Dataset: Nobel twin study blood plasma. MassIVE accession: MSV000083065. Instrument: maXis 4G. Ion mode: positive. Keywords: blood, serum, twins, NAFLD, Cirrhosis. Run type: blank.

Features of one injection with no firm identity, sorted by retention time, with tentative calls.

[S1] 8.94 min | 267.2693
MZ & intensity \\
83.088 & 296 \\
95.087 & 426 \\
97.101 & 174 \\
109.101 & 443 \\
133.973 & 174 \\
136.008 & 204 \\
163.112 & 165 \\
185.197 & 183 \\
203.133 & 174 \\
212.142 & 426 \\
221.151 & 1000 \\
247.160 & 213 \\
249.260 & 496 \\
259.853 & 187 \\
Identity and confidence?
The ion is C18H35O+. A better scan would help confirm this. Much of the strong signal is not assigned to this ion.

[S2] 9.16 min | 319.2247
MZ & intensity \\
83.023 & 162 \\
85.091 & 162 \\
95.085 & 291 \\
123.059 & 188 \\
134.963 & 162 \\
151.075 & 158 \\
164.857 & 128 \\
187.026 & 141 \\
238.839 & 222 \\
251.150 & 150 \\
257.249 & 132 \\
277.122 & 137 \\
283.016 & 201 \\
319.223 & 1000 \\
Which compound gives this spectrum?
The ion is C18H32NaO3+. Another ion of the same compound would help confirm this. Much of the strong signal is not assigned to this ion.

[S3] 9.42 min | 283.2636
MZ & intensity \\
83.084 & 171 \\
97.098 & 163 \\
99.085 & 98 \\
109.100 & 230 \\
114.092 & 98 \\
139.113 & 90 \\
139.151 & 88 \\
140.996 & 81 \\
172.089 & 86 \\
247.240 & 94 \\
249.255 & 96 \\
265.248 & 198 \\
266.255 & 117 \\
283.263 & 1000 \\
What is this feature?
The ion is C18H35O2+.
